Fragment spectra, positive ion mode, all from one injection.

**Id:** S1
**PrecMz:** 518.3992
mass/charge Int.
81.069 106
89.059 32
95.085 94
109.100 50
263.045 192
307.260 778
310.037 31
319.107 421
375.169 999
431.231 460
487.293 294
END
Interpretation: Ion formula C26H57NNaO7+; adduct and structure open. Another ion of the same compound would help confirm this. Much of the strong signal is not assigned to this ion. Observed at 385 s.

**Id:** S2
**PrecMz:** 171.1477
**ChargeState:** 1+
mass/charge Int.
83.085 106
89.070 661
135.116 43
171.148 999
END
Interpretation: C9H19N2O+; most likely C9H18N2O as [M+H]+. No structure assigned. Confidence 0.88. Observed at 411 s.
Candidates for C9H18N2O [M+H]+, with the chance of each: 3-Cyclohexyl-1,1-dimethylurea, CN(C)C(=O)NC1CCCCC1, p=0.24; 1-Cyclohexyl-3-ethylurea, CCNC(=O)NC1CCCCC1, p=0.05; other, p=0.71
Assigned peaks: 83.085 = C6H11+; 89.070 = C3H9N2O+; 171.148 = C9H19N2O+ (precursor)

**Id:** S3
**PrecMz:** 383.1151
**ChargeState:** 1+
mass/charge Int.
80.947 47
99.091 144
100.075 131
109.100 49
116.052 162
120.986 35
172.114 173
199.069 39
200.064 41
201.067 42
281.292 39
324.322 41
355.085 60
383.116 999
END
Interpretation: Precursor loses C2H4 to 355.085. Small ions: 109.100 C8H13+, 100.075 C5H10NO+, 99.091 C5H11N2+. Observed at 392 s.

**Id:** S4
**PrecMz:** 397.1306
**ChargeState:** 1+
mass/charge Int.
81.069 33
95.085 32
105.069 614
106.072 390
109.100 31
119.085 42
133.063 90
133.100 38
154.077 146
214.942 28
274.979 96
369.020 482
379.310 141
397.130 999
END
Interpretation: Small ions: 133.100 C10H13+, 119.085 C9H11+, 109.100 C8H13+, 105.069 C8H9+, 95.085 C7H11+, 81.069 C6H9+. Observed at 411 s.

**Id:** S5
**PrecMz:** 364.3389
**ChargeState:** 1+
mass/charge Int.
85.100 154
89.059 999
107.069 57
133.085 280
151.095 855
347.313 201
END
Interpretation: Tentatively 2-[2-(2-tetradecoxyethoxy)ethoxy]ethanol, CCCCCCCCCCCCCCOCCOCCOCCO or a related isomer (C20H42O4, [M+NH4]+). Likely class: Organooxygen compounds. Confidence 0.61. Observed at 389 s.
Candidates for C20H42O4 [M+NH4]+, with the chance of each: 2-[2-(2-tetradecoxyethoxy)ethoxy]ethanol, CCCCCCCCCCCCCCOCCOCCOCCO, p=0.61; other, p=0.39
Assigned peaks: 85.100 = C6H13+; 107.069 = C4H11O3+; 151.095 = C6H15O4+; 347.313 = C20H43O4+

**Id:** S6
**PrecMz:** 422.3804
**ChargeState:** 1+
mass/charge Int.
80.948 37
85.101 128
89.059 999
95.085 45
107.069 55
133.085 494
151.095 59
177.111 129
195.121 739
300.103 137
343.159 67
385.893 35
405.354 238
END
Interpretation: Tentatively 2-[2-[2-(2-pentadecoxyethoxy)ethoxy]ethoxy]ethanol, CCCCCCCCCCCCCCCOCCOCCOCCOCCO or a related isomer (C23H48O5, [M+NH4]+). Likely class: Organooxygen compounds. Confidence 0.50. Observed at 406 s.
Candidates for C23H48O5 [M+NH4]+, with the chance of each: 2-[2-[2-(2-pentadecoxyethoxy)ethoxy]ethoxy]ethanol, CCCCCCCCCCCCCCCOCCOCCOCCOCCO, p=0.50; other, p=0.50
Assigned peaks: 85.101 = C6H13+; 95.085 = C7H11+; 107.069 = C4H11O3+; 151.095 = C6H15O4+; 195.121 = C8H19O5+; 405.354 = C23H49O5+

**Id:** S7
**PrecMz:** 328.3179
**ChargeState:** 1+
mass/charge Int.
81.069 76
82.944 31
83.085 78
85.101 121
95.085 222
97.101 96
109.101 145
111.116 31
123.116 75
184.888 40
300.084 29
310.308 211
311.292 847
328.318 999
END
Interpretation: [M+H]+ of C20H41NO2; probably NAE 18:0, CCCCCCCCCCCCCCCCCC(=O)NCCO or a near isomer. Likely class: Organonitrogen compounds. Confidence 0.82. Observed at 390 s.
Candidates for C20H41NO2 [M+H]+, with the chance of each: NAE 18:0, CCCCCCCCCCCCCCCCCC(=O)NCCO, p=0.82; other, p=0.18
Assigned peaks: 81.069 = C6H9+; 83.085 = C6H11+; 85.101 = C6H13+; 95.085 = C7H11+; 97.101 = C7H13+; 109.101 = C8H13+; 123.116 = C9H15+; 310.308 = C20H40NO+; 311.292 = C20H39O2+; 328.318 = C20H42NO2+ (precursor)

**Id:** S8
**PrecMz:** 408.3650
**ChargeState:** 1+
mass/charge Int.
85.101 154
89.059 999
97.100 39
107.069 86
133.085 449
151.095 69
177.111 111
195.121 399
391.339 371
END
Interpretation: Tentatively 2-[2-[2-(2-tetradecoxyethoxy)ethoxy]ethoxy]ethanol, CCCCCCCCCCCCCCOCCOCCOCCOCCO or a related isomer (C22H46O5, [M+NH4]+). Likely class: Organooxygen compounds. Confidence 0.69. Observed at 386 s.
Candidates for C22H46O5 [M+NH4]+, with the chance of each: 2-[2-[2-(2-tetradecoxyethoxy)ethoxy]ethoxy]ethanol, CCCCCCCCCCCCCCOCCOCCOCCOCCO, p=0.69; other, p=0.31
Assigned peaks: 85.101 = C6H13+; 107.069 = C4H11O3+; 151.095 = C6H15O4+; 195.121 = C8H19O5+; 391.339 = C22H47O5+

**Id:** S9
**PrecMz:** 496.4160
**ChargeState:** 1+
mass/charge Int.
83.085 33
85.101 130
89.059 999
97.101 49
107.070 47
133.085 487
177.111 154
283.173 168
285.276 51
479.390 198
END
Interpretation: Tentatively 3,6,9,12,15,18-Hexaoxadotriacontan-1-ol, CCCCCCCCCCCCCCOCCOCCOCCOCCOCCOCCO or a related isomer (C26H54O7, [M+NH4]+). Confidence 0.56. Observed at 385 s.
Candidates for C26H54O7 [M+NH4]+, with the chance of each: 3,6,9,12,15,18-Hexaoxadotriacontan-1-ol, CCCCCCCCCCCCCCOCCOCCOCCOCCOCCOCCO, p=0.56; other, p=0.44
Assigned peaks: 85.101 = C6H13+; 97.101 = C7H13+; 107.070 = C4H11O3+; 283.173 = C12H27O7+; 479.390 = C26H55O7+

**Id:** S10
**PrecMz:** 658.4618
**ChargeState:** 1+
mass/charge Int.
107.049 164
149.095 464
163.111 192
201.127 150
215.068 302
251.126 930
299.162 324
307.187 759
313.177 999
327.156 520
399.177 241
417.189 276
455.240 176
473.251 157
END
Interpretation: Ion formula probably C39H64NO7+. Confidence 0.58. Observed at 412 s.
Assigned peaks: 107.049 = C7H7O+; 149.095 = C10H13O+; 163.111 = C11H15O+; 201.127 = C14H17O+; 215.068 = C13H11O3+; 251.126 = C14H19O4+; 299.162 = C19H23O3+; 307.187 = C18H27O4+; 313.177 = C20H25O3+; 327.156 = C20H23O4+; 417.189 = C23H29O7+; 473.251 = C27H37O7+

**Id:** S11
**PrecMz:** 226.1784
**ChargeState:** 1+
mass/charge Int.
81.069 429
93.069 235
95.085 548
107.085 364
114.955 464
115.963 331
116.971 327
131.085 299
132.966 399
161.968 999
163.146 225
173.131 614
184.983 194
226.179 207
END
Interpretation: C13H24NO2+; most likely C13H23NO2 as [M+H]+. No structure assigned. Confidence 0.74. Observed at 399 s.
Assigned peaks: 81.069 = C6H9+; 93.069 = C7H9+; 95.085 = C7H11+; 107.085 = C8H11+; 131.085 = C10H11+; 163.146 = C12H19+; 173.131 = C13H17+; 226.179 = C13H24NO2+ (precursor)

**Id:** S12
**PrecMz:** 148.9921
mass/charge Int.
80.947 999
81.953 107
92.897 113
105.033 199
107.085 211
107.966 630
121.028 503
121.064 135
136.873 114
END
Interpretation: Reads as inorganic or metal-containing ion. A better scan would help confirm this. Confidence 0.78. Observed at 414 s.

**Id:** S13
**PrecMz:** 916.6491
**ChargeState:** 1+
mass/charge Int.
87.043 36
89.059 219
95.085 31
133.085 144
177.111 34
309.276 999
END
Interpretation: [M+NH4]+ of C46H90O16; probably CCCCCCCCC=CCCCCCCCC(=O)OCCOCCOCCOCCOCCOCCOCCOCCOCCOCCOCCOCCOCCOCCO or a near isomer. Confidence 0.75. Observed at 395 s.
Candidates for C46H90O16 [M+NH4]+, with the chance of each: CCCCCCCCC=CCCCCCCCC(=O)OCCOCCOCCOCCOCCOCCOCCOCCOCCOCCOCCOCCOCCOCCO, p=0.75; other, p=0.25
Assigned peaks: 89.059 = C4H9O2+; 133.085 = C6H13O3+; 309.276 = C20H37O2+

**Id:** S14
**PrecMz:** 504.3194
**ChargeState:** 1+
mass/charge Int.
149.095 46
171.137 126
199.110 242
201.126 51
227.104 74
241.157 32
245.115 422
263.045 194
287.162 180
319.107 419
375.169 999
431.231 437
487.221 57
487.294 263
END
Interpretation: Tentatively CC(C)(C)c1cc2c(c(C(C)(C)C)c1)OP(=O)(O)Oc1c(cc(C(C)(C)C)cc1C(C)(C)C)C2 (C29H43O4P, [M+NH4]+). Confidence 0.59. Observed at 396 s.
Candidates for C29H43O4P [M+NH4]+, with the chance of each: CC(C)(C)c1cc2c(c(C(C)(C)C)c1)OP(=O)(O)Oc1c(cc(C(C)(C)C)cc1C(C)(C)C)C2, p=0.59; other, p=0.41
Assigned peaks: 149.095 = C10H13O+; 199.110 = C14H15O+; 201.126 = C14H17O+; 263.045 = C13H12O4P+; 319.107 = C17H20O4P+; 375.169 = C21H28O4P+; 431.231 = C25H36O4P+; 487.294 = C29H44O4P+

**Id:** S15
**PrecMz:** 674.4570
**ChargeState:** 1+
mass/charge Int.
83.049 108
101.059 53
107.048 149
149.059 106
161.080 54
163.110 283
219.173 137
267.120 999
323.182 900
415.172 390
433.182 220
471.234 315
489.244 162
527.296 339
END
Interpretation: Likely CC(C)(C)c1cc(CCC(=O)OCC(CO)(CO)COC(=O)CCc2cc(C(C)(C)C)c(O)c(C(C)(C)C)c2)cc(C(C)(C)C)c1O (C39H60O8, [M+NH4]+). Confidence 0.77. Observed at 387 s.
Candidates for C39H60O8 [M+NH4]+, with the chance of each: CC(C)(C)c1cc(CCC(=O)OCC(CO)(CO)COC(=O)CCc2cc(C(C)(C)C)c(O)c(C(C)(C)C)c2)cc(C(C)(C)C)c1O, p=0.77; other, p=0.23
Assigned peaks: 83.049 = C5H7O+; 101.059 = C5H9O2+; 107.048 = C7H7O+ hydroxybenzyl; 149.059 = C9H9O2+; 161.080 = C7H13O4+; 163.110 = C11H15O+; 219.173 = C15H23O+ from *Cc1cc(C(C)(C)C)c(O)c(C(C)(C)C)c1; 267.120 = C14H19O5+; 323.182 = C18H27O5+; 433.182 = C23H29O8+; 489.244 = C27H37O8+

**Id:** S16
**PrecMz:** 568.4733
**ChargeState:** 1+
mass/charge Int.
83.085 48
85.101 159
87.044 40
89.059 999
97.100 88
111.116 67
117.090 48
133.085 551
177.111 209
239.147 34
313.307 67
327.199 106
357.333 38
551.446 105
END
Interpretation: Tentatively CCCCCCCCCCCCCCCCOCCOCCOCCOCCOCCOCCOCCO or a related isomer (C30H62O8, [M+NH4]+). Likely class: Organooxygen compounds. Confidence 0.70. Observed at 418 s.
Candidates for C30H62O8 [M+NH4]+, with the chance of each: CCCCCCCCCCCCCCCCOCCOCCOCCOCCOCCOCCOCCO, p=0.70; other, p=0.30
Assigned peaks: 83.085 = C6H11+; 85.101 = C6H13+; 87.044 = C4H7O2+; 97.100 = C7H13+; 111.116 = C8H15+; 117.090 = C6H13O2+; 327.199 = C14H31O8+; 551.446 = C30H63O8+

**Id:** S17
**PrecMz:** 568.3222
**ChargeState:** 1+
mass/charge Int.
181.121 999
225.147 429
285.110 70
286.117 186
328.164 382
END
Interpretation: Formula candidates: C33H46NO7+, score 0.83. If C33H46NO7+: peaks explained: 285.110 C17H17O4+, 225.147 C13H21O3+, 181.121 C11H17O2+. Observed at 393 s.

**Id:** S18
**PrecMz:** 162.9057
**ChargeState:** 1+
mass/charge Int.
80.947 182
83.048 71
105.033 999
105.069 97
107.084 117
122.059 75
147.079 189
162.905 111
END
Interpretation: Unassigned. Observed at 410 s.

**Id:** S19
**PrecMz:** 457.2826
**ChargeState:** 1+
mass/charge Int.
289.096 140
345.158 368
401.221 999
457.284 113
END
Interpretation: C28H42O3P+; most likely C28H41O3P as [M+H]+. No structure assigned. Confidence 0.71. Observed at 420 s.
Candidates for C28H41O3P [M+H]+, with the chance of each: CC(C)(C)c1cc(C(C)(C)C)c2op(O)oc3c(C(C)(C)C)cc(C(C)(C)C)cc3c2c1, p=0.27; other, p=0.73
Assigned peaks: 289.096 = C16H18O3P+; 345.158 = C20H26O3P+; 401.221 = C24H34O3P+; 457.284 = C28H42O3P+ (precursor)

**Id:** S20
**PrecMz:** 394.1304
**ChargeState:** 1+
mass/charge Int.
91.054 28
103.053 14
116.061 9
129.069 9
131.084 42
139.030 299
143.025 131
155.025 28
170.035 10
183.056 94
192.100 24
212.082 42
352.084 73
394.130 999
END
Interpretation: Precursor loses C3H6 to 352.084. Small ions: 131.084 C10H11+, 91.054 C7H7+. Formula candidates: C21H26Cl2NO2+, score 0.39. Observed at 399 s.

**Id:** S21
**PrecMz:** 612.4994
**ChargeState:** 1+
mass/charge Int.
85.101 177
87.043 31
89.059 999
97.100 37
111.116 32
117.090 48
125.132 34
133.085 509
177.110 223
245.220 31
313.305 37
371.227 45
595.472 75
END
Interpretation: Tentatively CCCCCCCCCCCCCCCCOCCOCCOCCOCCOCCOCCOCCOCCO or a related isomer (C32H66O9, [M+NH4]+). Likely class: Organooxygen compounds. Confidence 0.54. Observed at 417 s.
Candidates for C32H66O9 [M+NH4]+, with the chance of each: CCCCCCCCCCCCCCCCOCCOCCOCCOCCOCCOCCOCCOCCO, p=0.54; other, p=0.46
Assigned peaks: 85.101 = C6H13+; 117.090 = C6H13O2+; 595.472 = C32H67O9+

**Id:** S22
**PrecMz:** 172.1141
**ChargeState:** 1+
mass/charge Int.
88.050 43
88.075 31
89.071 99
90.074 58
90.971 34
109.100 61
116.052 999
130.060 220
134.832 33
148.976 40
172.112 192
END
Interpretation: C9H18NS+; most likely C9H17NS as [M+H]+. No structure assigned. Confidence 0.74. Observed at 408 s.
Candidates for C9H17NS [M+H]+, with the chance of each: CC1=NC(CC(C)C)SC1C, p=0.09; CCC(C)CCCCN=C=S (in silico), p=0.03; other, p=0.88
Assigned peaks: 109.100 = C8H13+; 116.052 = C5H10NS+

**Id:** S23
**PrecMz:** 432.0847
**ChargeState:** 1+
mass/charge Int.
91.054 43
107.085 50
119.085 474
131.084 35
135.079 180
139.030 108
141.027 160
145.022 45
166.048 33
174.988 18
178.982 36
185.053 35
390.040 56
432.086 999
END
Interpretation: Small ions: 131.084 C10H11+, 119.085 C9H11+, 107.085 C8H11+, 91.054 C7H7+. Observed at 421 s.

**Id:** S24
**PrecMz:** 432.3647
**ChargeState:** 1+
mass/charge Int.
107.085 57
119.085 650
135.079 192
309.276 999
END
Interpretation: C24H50NO5+; most likely C24H46O5 as [M+NH4]+. No structure assigned. Much of the strong signal is not assigned to this ion. Observed at 410 s.

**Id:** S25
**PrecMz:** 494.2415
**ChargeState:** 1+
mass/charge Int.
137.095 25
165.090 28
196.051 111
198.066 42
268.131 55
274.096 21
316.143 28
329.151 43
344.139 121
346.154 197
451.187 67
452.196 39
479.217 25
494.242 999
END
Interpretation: Precursor loses C3H6 to 452.196. Formula candidates: C29H37NO4P+, score 0.67; C30H37ClNO3+, score 0.16. Top candidate: [M+H]+ of C29H36NO4P. If C29H37NO4P+: fragment formulas: 452.196 C26H31NO4P+, 346.154 C19H25NO3P+, 344.139 C19H23NO3P+, 137.095 C9H13O+. Observed at 412 s.

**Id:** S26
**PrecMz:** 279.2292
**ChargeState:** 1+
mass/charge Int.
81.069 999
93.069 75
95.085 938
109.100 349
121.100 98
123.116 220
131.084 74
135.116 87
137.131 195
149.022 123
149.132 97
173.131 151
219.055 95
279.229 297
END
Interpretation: Probably FA 18:3, C18H30O2, as [M+H]+. Confidence 0.83. Observed at 430 s.
Assigned peaks: 81.069 = C6H9+; 93.069 = C7H9+; 95.085 = C7H11+; 109.100 = C8H13+; 121.100 = C9H13+; 123.116 = C9H15+; 131.084 = C10H11+; 135.116 = C10H15+; 137.131 = C10H17+; 149.132 = C11H17+; 279.229 = C18H31O2+ (precursor)

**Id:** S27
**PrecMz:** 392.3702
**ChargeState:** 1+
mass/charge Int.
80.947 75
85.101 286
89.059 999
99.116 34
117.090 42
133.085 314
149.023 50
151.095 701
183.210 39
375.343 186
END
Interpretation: [M+NH4]+ of C22H46O4; probably 2-[2-(2-hexadecoxyethoxy)ethoxy]ethanol, CCCCCCCCCCCCCCCCOCCOCCOCCO or a near isomer. Confidence 0.71. Observed at 423 s.
Candidates for C22H46O4 [M+NH4]+, with the chance of each: 2-[2-(2-hexadecoxyethoxy)ethoxy]ethanol, CCCCCCCCCCCCCCCCOCCOCCOCCO, p=0.71; other, p=0.29
Assigned peaks: 85.101 = C6H13+; 117.090 = C6H13O2+; 151.095 = C6H15O4+; 375.343 = C22H47O4+

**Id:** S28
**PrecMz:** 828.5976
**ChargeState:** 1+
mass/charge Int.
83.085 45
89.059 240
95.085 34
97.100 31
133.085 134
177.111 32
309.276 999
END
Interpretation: Tentatively CCCCCCCCC=CCCCCCCCC(=O)OCCOCCOCCOCCOCCOCCOCCOCCOCCOCCOCCOCCO or a related isomer (C42H82O14, [M+NH4]+). Confidence 0.68. Observed at 400 s.
Candidates for C42H82O14 [M+NH4]+, with the chance of each: CCCCCCCCC=CCCCCCCCC(=O)OCCOCCOCCOCCOCCOCCOCCOCCOCCOCCOCCOCCO, p=0.68; other, p=0.32
Assigned peaks: 83.085 = C6H11+; 89.059 = C4H9O2+; 133.085 = C6H13O3+; 309.276 = C20H37O2+

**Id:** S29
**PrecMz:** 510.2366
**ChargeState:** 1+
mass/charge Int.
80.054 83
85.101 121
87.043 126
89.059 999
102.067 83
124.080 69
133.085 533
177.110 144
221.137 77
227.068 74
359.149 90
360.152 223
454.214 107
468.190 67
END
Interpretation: Small ions: 133.085 C6H13O3+, 89.059 C4H9O2+, 87.043 C4H7O2+, 85.101 C6H13+. Observed at 390 s.

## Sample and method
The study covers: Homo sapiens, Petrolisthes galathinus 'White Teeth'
Mass spectrometer: Q Exactive
Preparation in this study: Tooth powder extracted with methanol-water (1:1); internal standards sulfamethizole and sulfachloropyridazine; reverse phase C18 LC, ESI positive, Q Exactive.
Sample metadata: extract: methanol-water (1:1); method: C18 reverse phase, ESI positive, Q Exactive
Data set: phase2 1000 teeth
